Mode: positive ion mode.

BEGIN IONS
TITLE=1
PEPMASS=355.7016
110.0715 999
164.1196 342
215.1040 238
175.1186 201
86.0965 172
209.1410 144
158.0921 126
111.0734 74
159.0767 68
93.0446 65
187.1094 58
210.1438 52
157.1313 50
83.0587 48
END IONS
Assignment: Small ions: 93.0446 C5H5N2+, 86.0965 C5H12N+. Possible markers: 86.0965 (leucine or isoleucine immonium). tR 1.3 min.

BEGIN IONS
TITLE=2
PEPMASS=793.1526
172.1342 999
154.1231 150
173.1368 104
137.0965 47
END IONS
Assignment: Small ions: 172.1342 C9H18NO2+, 154.1231 C9H16NO+. tR 1.4 min.

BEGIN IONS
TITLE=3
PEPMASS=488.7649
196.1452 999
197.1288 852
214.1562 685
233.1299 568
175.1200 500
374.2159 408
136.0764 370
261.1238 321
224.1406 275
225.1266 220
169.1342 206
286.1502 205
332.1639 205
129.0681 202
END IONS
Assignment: Small ions: 169.1342 C9H17N2O+, 136.0764 C8H10NO+. Possible markers: 136.0764 (tyrosine immonium). tR 3.2 min.

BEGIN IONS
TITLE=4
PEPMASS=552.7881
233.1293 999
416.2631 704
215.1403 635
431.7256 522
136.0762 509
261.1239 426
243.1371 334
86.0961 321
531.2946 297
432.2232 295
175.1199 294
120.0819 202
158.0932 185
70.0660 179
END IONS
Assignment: Small ions: 136.0762 C8H10NO+, 120.0819 C8H10N+, 86.0961 C5H12N+, 70.0660 C4H8N+. Possible markers: 136.0762 (tyrosine immonium), 120.0819 (phenylalanine immonium), 86.0961 (leucine or isoleucine immonium). tR 3.6 min.

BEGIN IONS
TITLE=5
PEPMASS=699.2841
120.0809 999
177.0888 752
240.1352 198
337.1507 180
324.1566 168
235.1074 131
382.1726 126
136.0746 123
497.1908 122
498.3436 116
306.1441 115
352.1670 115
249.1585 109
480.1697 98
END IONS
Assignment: Small ions: 120.0809 C8H10N+. Possible markers: 120.0809 (phenylalanine immonium). tR 4.3 min.

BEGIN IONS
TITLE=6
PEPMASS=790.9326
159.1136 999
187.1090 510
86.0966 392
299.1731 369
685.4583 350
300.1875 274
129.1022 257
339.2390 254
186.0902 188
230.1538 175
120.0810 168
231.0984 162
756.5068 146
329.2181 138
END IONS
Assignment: Small ions: 120.0810 C8H10N+, 86.0966 C5H12N+. Possible markers: 120.0810 (phenylalanine immonium), 86.0966 (leucine or isoleucine immonium). tR 4.6 min.

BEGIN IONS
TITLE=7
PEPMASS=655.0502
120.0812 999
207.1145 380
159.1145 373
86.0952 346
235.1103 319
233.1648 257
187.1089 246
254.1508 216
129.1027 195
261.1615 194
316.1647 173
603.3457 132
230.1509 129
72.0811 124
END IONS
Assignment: Small ions: 129.1027 C6H13N2O+, 120.0812 C8H10N+, 72.0811 C4H10N+. Possible markers: 120.0812 (phenylalanine immonium). tR 4.8 min.

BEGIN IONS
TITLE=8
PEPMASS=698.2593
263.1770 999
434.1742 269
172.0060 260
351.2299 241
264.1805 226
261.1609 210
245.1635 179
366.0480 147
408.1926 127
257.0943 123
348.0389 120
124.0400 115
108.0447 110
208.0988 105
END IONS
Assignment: Small ions: 124.0400 C6H6NO2+, 108.0447 C6H6NO+. tR 4.9 min.

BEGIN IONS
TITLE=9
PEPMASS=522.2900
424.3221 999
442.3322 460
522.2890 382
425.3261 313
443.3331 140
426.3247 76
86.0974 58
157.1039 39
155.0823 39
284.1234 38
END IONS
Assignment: Neutral losses: SO3 to 442.3322. Small ions: 86.0974 C5H12N+. tR 4.9 min.

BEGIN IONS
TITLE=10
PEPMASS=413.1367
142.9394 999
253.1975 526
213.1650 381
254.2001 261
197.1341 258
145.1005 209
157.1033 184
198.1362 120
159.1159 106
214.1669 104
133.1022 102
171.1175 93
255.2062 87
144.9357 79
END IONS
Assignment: Small ions: 171.1175 C13H15+, 145.1005 C11H13+, 133.1022 C10H13+. tR 5.0 min.

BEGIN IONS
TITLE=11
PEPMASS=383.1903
365.1788 999 C21H22FN4O+
383.1888 445 C21H24FN4O2+ (precursor)
366.1826 393
229.0731 147 C11H9N4O2+
209.0465 141
191.0409 121
227.0617 95 C13H8FN2O+
367.1946 93
289.1119 72
267.0900 70
105.0020 69
363.1700 67
255.1248 63
313.1127 60
END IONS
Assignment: Ion formula probably C21H24FN4O2+. tR 7.3 min.

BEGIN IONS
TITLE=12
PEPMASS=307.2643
95.0856 999 C7H11+
81.0691 414 C6H9+
109.1013 339 C8H13+
121.1021 248 C9H13+
135.1166 180 C10H15+
107.0869 171
131.0876 125
149.1338 125
123.1176 124 C9H15+
93.0698 115 C7H9+
145.1014 111 C11H13+
151.1514 99
163.1479 94 C12H19+
187.1529 83
END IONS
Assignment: C20H35O2+; most likely C20H34O2 as [M+H]+. No structure assigned. Class: Fatty Acyls. tR 8.8 min.

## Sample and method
Organism: Homo sapiens
MS platform: maXis
Study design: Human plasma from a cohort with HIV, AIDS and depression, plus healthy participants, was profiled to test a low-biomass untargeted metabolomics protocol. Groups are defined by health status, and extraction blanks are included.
This injection: extract: ethanol-water (9:1); material: blood plasma; clinical group: AIDS; method: C18 reverse phase, positive ESI, Bruker maXis Impact HD
Study: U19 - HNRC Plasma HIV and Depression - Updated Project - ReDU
Tags: HNRC, Plasma, HIV, Depression
